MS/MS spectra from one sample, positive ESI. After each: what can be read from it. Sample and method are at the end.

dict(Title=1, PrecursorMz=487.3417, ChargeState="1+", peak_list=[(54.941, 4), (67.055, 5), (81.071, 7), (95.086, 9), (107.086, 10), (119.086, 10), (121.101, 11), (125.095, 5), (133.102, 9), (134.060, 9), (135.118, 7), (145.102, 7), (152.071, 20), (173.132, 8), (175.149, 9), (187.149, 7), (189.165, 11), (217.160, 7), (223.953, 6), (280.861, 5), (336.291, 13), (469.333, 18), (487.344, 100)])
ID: Likely formula C30H46O5 ([M+H]+, ion C30H47O5+). RT = 4.8 min.
Chance of each structure for C30H46O5 [M+H]+: 24-Hydroxyglycyrrhetic acid, CC1(C(=O)O)CCC2(C)CCC3(C)C(=CC(=O)C4C5(C)CCC(O)C(C)(CO)C5CCC43C)C2C1 (0.22); CC1(C(=O)O)CCC2(C)CCC3(C)C(=CC(=O)C4C5(C)CC(O)C(O)C(C)(C)C5CCC43C)C2C1 (0.10); CC1(C(=O)O)CCC2(C)CCC3(C)C(=CC(=O)C4C5(C)CCC(O)(O)C(C)(C)C5CCC43C)C2C1 (0.09); 18alpha-Hydroxyglycyrrhetic acid, CC1(C(=O)O)CCC2(C)CCC3(C)C(=CC(=O)C4C5(C)CCC(O)C(C)(C)C5CCC43C)C2(O)C1 (0.07); CC1(C(=O)O)CCC2(C)CCC3(C)C(=CC(=O)C4C5(C)CCC(O)C(C)(C)C5C(O)CC43C)C2C1 (0.06); other (0.46)
Peak formulas, by exact mass: 67.055 = C5H7+; 81.071 = C6H9+; 95.086 = C7H11+; 107.086 = C8H11+; 119.086 = C9H11+; 121.101 = C9H13+; 133.102 = C10H13+; 135.118 = C10H15+; 145.102 = C11H13+; 173.132 = C13H17+; 175.149 = C13H19+; 187.149 = C14H19+; 189.165 = C14H21+; 217.160 = C15H21O+; 469.333 = C30H45O4+ (H2O lost); 487.344 = C30H47O5+ precursor

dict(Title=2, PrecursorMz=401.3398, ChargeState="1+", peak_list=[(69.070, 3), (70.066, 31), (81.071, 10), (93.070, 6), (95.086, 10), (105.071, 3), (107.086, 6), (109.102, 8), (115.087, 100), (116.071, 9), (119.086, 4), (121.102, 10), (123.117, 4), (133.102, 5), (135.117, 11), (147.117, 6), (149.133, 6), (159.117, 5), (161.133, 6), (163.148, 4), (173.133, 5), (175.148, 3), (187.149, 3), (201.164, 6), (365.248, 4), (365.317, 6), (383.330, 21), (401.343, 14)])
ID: Tentative composition C22H45N2O4+. RT = 4.8 min.
Chance of each structure for C22H44N2O4 [M+H]+: CCCCCCCCCCCCCCC(O)CC(=O)NC(CCCN)C(=O)O (0.48); other (0.52)
Peak formulas, by exact mass: 70.066 = C4H8N+; 81.071 = C6H9+; 93.070 = C7H9+; 95.086 = C7H11+; 107.086 = C8H11+; 109.102 = C8H13+; 115.087 = C5H11N2O+; 116.071 = C5H10NO2+; 119.086 = C9H11+; 121.102 = C9H13+; 123.117 = C9H15+; 133.102 = C10H13+; 135.117 = C10H15+; 147.117 = C11H15+; 149.133 = C11H17+; 159.117 = C12H15+; 161.133 = C12H17+; 173.133 = C13H17+; 201.164 = C15H21+; 365.317 = C22H41N2O2+ (2 H2O lost); 401.343 = C22H45N2O4+ precursor

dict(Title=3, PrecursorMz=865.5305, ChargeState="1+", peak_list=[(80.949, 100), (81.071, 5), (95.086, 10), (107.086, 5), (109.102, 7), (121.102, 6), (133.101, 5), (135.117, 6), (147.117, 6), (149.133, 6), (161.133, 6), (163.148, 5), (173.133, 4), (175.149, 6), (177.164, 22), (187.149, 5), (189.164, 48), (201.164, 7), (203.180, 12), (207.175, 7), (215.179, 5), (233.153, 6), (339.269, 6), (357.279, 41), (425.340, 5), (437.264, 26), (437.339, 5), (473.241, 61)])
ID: Fragments with one fitting formula: 161.133 C12H17+, 149.133 C11H17+, 147.117 C11H15+, 135.117 C10H15+, 133.101 C10H13+, 121.102 C9H13+, 109.102 C8H13+, 95.086 C7H11+, 81.071 C6H9+. No confident formula. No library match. RT = 4.9 min

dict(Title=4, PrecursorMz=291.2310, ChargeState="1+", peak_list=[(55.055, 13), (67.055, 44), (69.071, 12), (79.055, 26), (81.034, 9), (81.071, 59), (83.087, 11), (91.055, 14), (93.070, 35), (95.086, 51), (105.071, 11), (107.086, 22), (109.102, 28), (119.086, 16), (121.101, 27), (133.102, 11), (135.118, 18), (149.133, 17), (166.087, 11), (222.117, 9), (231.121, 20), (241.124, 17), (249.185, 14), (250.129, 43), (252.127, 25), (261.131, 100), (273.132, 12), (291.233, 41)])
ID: Tentative composition C19H31O2+. This ion alone may not settle the call. RT = 5.1 min.
Peak formulas, by exact mass: 55.055 = C4H7+; 67.055 = C5H7+; 69.071 = C5H9+; 79.055 = C6H7+; 81.034 = C5H5O+; 81.071 = C6H9+; 83.087 = C6H11+; 91.055 = C7H7+; 93.070 = C7H9+; 95.086 = C7H11+; 105.071 = C8H9+; 107.086 = C8H11+; 109.102 = C8H13+; 119.086 = C9H11+; 121.101 = C9H13+; 133.102 = C10H13+; 135.118 = C10H15+; 149.133 = C11H17+; 249.185 = C16H25O2+ (C3H6 lost); 291.233 = C19H31O2+ precursor

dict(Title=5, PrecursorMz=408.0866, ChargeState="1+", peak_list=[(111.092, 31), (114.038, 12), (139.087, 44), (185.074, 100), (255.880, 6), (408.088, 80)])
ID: Tentative composition C18H22N3O2S3+. RT = 5.2 min.
Chance of each structure for C18H21N3O2S3 [M+H]+: CN1C2SCC1(C)C(=O)N1C2CSC1C1CSC(c2ccccc2O)=N1 (in silico) (0.17); other (0.83)
Peak formulas, by exact mass: 111.092 = C6H11N2+; 114.038 = C5H8NS+; 139.087 = C7H11N2O+; 185.074 = C8H13N2OS+; 408.088 = C18H22N3O2S3+ precursor

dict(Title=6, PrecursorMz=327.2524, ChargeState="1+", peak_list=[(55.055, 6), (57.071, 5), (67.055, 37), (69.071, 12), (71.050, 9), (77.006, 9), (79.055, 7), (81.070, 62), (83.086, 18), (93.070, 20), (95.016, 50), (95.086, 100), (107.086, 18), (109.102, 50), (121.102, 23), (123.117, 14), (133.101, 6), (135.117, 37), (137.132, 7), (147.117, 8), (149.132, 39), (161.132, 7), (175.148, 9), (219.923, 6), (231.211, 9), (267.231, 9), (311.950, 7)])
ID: Likely formula C19H34O4 ([M+H]+, ion C19H35O4+). RT = 5.2 min.
Chance of each structure for C19H34O4 [M+H]+: Avocadyne Acetate, C#CCCCCCCCCCCCC(O)CC(O)COC(C)=O (0.30); 1,2-dihydroxyheptadec-16-yn-4-yl acetate, C#CCCCCCCCCCCCC(CC(O)CO)OC(C)=O (0.05); other (0.65)
Peak formulas, by exact mass: 55.055 = C4H7+; 57.071 = C4H9+; 67.055 = C5H7+; 69.071 = C5H9+; 71.050 = C4H7O+; 79.055 = C6H7+; 81.070 = C6H9+; 83.086 = C6H11+; 93.070 = C7H9+; 95.086 = C7H11+; 107.086 = C8H11+; 109.102 = C8H13+; 121.102 = C9H13+; 123.117 = C9H15+; 133.101 = C10H13+; 135.117 = C10H15+; 137.132 = C10H17+; 147.117 = C11H15+; 149.132 = C11H17+; 161.132 = C12H17+; 231.211 = C17H27+ (C2H8O4 lost)

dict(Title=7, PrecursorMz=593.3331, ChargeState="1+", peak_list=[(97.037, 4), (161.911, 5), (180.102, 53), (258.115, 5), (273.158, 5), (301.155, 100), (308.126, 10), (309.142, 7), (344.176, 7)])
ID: [M+H]+ of C33H44N4O6; best candidate, uncertain: Urobilinogen, CCC1=C(C)C(Cc2[nH]c(Cc3[nH]c(CC4NC(=O)C(C)=C4CC)c(C)c3CCC(=O)O)c(CCC(=O)O)c2C)NC1=O. RT = 5.5 min.
Chance of each structure for C33H44N4O6 [M+H]+: Urobilinogen, CCC1=C(C)C(Cc2[nH]c(Cc3[nH]c(CC4NC(=O)C(C)=C4CC)c(C)c3CCC(=O)O)c(CCC(=O)O)c2C)NC1=O (0.60); CCC1=C(C)C(Cc2[nH]c(Cc3[nH]c(CC4NC(=O)C(CC)=C4C)c(C)c3CCC(=O)O)c(CCC(=O)O)c2C)NC1=O (0.04); other (0.36)
Peak formulas, by exact mass: 180.102 = C10H14NO2+; 301.155 = C17H21N2O3+; 308.126 = C14H18N3O5+; 344.176 = C22H22N3O+

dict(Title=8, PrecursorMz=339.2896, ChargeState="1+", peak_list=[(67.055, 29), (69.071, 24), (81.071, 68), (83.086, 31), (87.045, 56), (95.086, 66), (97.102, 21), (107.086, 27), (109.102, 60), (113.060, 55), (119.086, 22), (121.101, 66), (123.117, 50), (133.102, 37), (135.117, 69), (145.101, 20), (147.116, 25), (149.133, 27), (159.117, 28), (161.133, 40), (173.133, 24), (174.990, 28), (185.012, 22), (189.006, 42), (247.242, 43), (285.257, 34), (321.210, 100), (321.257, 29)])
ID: Tentative composition C21H39O3+. RT = 5.8 min.
Peak formulas, by exact mass: 67.055 = C5H7+; 69.071 = C5H9+; 81.071 = C6H9+; 83.086 = C6H11+; 87.045 = C4H7O2+; 95.086 = C7H11+; 97.102 = C7H13+; 107.086 = C8H11+; 109.102 = C8H13+; 113.060 = C6H9O2+; 119.086 = C9H11+; 121.101 = C9H13+; 123.117 = C9H15+; 133.102 = C10H13+; 135.117 = C10H15+; 145.101 = C11H13+; 147.116 = C11H15+; 149.133 = C11H17+; 159.117 = C12H15+; 161.133 = C12H17+; 173.133 = C13H17+; 247.242 = C18H31+ (C3H8O3 lost)

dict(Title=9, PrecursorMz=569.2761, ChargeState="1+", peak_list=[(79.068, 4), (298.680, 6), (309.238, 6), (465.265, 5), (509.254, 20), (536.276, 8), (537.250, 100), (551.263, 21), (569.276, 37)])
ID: Tentative composition C33H37N4O5+. RT = 5.8 min.
Chance of each structure for C33H36N4O5 [M+H]+: CCC1(C)C(=O)c2cc3[nH]c(cc4nc(c5c6[nH]c(cc1n2)c(C)c6C(=O)C5)C(CCC(=O)OC)C4C)c(C)c3CO (0.18); CCC1(C)C(=O)c2cc3[nH]c4c(c5nc(cc6[nH]c(cc1n2)c(CO)c6C)C(C)C5CCC(=O)OC)CC(=O)c4c3C (0.10); CCc1c(C)c2cc3[nH]c(c(C)c3CO)c(=O)c3nc(c4c5[nH]c(cc1[nH]2)c(C)c5C(=O)C4)C(CCC(=O)OC)C3C (0.07); C=Cc1c(C)c2n(O)c1C=c1[nH]c(c(CC)c1=CO)C=c1[nH]c3c(c1C)C(=O)C(C(=O)OC)C=3C1NC(=C2)C(C)C1C (0.04); other (0.61)
Peak formulas, by exact mass: 537.250 = C32H33N4O4+ (CH4O lost); 569.276 = C33H37N4O5+ precursor

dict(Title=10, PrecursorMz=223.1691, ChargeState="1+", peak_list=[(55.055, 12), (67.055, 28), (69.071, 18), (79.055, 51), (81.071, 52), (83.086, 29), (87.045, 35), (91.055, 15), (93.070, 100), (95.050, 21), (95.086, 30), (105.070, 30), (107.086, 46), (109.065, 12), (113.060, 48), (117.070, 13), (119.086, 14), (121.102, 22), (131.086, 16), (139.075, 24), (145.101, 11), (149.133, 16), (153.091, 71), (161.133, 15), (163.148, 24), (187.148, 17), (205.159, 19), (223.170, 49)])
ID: A weak lead: FA 14:3, C14H22O2, [M+H]+. RT = 5.8 min.
Peak formulas, by exact mass: 55.055 = C4H7+; 67.055 = C5H7+; 69.071 = C5H9+; 79.055 = C6H7+; 81.071 = C6H9+; 83.086 = C6H11+; 87.045 = C4H7O2+; 91.055 = C7H7+; 93.070 = C7H9+; 95.050 = C6H7O+; 95.086 = C7H11+; 105.070 = C8H9+; 107.086 = C8H11+; 109.065 = C7H9O+; 113.060 = C6H9O2+; 117.070 = C9H9+; 119.086 = C9H11+; 121.102 = C9H13+; 139.075 = C8H11O2+ (C6H12 lost); 145.101 = C11H13+ (C3H10O2 lost); 149.133 = C11H17+ (C3H6O2 lost); 153.091 = C9H13O2+ (C5H10 lost); 161.133 = C12H17+ (C2H6O2 lost); 163.148 = C12H19+ (C2H4O2 lost); 187.148 = C14H19+ (2 H2O lost); 205.159 = C14H21O+ (H2O lost); 223.170 = C14H23O2+ precursor

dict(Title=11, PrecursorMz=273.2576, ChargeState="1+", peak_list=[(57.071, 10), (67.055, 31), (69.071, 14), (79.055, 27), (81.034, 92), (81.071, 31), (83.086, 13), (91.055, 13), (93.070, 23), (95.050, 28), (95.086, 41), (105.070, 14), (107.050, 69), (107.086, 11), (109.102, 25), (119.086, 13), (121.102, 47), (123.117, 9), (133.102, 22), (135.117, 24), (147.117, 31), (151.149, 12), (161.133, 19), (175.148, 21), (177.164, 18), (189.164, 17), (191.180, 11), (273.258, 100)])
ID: Ion formula C20H33+; adduct and structure open. RT = 5.9 min.
Peak formulas, by exact mass: 57.071 = C4H9+; 67.055 = C5H7+; 69.071 = C5H9+; 79.055 = C6H7+; 81.071 = C6H9+; 83.086 = C6H11+; 91.055 = C7H7+; 93.070 = C7H9+; 95.086 = C7H11+; 105.070 = C8H9+; 107.086 = C8H11+; 109.102 = C8H13+; 119.086 = C9H11+; 121.102 = C9H13+; 123.117 = C9H15+; 133.102 = C10H13+; 135.117 = C10H15+; 147.117 = C11H15+; 151.149 = C11H19+; 161.133 = C12H17+; 175.148 = C13H19+ (C7H14 lost); 177.164 = C13H21+ (C7H12 lost); 189.164 = C14H21+ (C6H12 lost); 191.180 = C14H23+ (C6H10 lost); 273.258 = C20H33+ precursor

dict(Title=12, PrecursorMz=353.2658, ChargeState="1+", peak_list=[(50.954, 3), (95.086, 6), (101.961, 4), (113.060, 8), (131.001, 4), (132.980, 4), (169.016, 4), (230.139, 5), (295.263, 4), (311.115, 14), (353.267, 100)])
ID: Fragments with one fitting formula: 113.060 C6H9O2+, 95.086 C7H11+. No confident formula. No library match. RT = 6.1 min

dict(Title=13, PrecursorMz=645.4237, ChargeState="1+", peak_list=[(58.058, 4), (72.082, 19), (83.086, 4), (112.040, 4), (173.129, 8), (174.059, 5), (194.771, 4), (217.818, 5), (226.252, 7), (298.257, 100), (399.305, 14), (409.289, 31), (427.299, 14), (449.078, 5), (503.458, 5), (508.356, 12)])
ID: Fragments with one fitting formula: 173.129 C8H17N2O2+, 72.082 C4H10N+. No confident formula. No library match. RT = 6.1 min

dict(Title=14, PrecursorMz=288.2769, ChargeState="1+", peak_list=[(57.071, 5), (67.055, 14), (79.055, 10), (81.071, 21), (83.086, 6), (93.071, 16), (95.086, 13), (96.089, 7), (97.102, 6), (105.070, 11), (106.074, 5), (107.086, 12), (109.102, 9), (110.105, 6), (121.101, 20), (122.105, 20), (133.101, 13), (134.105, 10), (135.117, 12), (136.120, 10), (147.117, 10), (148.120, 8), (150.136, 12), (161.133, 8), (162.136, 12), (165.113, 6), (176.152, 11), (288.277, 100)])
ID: Ion formula C21H35+; adduct and structure open. The selected precursor is its M+1 isotope peak. RT = 6.3 min

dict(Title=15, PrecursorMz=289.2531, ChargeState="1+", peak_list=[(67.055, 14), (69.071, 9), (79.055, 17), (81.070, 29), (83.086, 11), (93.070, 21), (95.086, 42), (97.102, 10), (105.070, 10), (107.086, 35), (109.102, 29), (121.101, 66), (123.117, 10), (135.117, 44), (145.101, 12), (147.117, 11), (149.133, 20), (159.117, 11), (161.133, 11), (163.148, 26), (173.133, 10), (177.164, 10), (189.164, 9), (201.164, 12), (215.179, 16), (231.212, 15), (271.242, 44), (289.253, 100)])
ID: Likely formula C20H34O2 ([M+H-H2O]+, ion C20H33O+). RT = 6.6 min.
Peak formulas, by exact mass: 67.055 = C5H7+; 69.071 = C5H9+; 79.055 = C6H7+; 81.070 = C6H9+; 83.086 = C6H11+; 93.070 = C7H9+; 95.086 = C7H11+; 97.102 = C7H13+; 105.070 = C8H9+; 107.086 = C8H11+; 109.102 = C8H13+; 121.101 = C9H13+; 123.117 = C9H15+; 135.117 = C10H15+; 145.101 = C11H13+; 147.117 = C11H15+; 149.133 = C11H17+; 159.117 = C12H15+; 161.133 = C12H17+; 163.148 = C12H19+; 173.133 = C13H17+; 177.164 = C13H21+; 189.164 = C14H21+; 201.164 = C15H21+ (C5H12O lost); 215.179 = C16H23+ (C4H10O lost); 231.212 = C17H27+ (C3H6O lost); 271.242 = C20H31+ (H2O lost); 289.253 = C20H33O+ precursor

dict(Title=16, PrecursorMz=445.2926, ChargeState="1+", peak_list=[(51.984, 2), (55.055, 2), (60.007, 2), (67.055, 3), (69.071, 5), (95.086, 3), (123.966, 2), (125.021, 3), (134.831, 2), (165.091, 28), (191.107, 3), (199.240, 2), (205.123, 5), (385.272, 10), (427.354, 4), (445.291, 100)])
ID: Neutral losses: C2H4O2 to 385.272. Fragments with one fitting formula: 95.086 C7H11+, 69.071 C5H9+, 67.055 C5H7+, 55.055 C4H7+. Formula candidates: C25H42NaO5+ (score 0.37, explains 70%). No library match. RT = 6.6 min

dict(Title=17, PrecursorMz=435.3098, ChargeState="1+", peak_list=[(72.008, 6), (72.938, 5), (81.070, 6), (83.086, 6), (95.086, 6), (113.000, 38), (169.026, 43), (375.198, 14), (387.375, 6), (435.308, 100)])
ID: Fragments with one fitting formula: 95.086 C7H11+, 81.070 C6H9+, 72.008 C2H2NO2+. No confident formula. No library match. RT = 6.6 min

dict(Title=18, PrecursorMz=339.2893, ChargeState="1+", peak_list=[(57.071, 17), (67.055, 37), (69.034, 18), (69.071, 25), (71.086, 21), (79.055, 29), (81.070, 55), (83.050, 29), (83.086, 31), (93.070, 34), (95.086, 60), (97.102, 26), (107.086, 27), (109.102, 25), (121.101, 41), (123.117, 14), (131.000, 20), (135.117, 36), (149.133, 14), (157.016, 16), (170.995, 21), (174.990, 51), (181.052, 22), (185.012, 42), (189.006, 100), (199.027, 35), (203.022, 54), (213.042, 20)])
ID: Fragments with one fitting formula: 149.133 C11H17+, 135.117 C10H15+, 123.117 C9H15+, 121.101 C9H13+, 109.102 C8H13+, 107.086 C8H11+, 97.102 C7H13+, 95.086 C7H11+, 93.070 C7H9+, 83.086 C6H11+, 83.050 C5H7O+, 81.070 C6H9+, 79.055 C6H7+, 71.086 C5H11+, 69.071 C5H9+, 69.034 C4H5O+, 67.055 C5H7+, 57.071 C4H9+. No confident formula. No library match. RT = 6.8 min

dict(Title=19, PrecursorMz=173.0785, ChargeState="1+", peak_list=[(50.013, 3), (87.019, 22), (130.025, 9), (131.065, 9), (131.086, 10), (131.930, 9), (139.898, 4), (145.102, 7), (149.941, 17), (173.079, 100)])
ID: No confident formula. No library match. RT = 7.3 min

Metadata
Sample origin: Homo sapiens
MS platform: Q Exactive
Material: feces
Method: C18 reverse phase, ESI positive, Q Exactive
Treatment: anti-inflammatory diet
Time: visit T1
Clinical group: rheumatoid arthritis
Extract: methanol-water (1:1)
Data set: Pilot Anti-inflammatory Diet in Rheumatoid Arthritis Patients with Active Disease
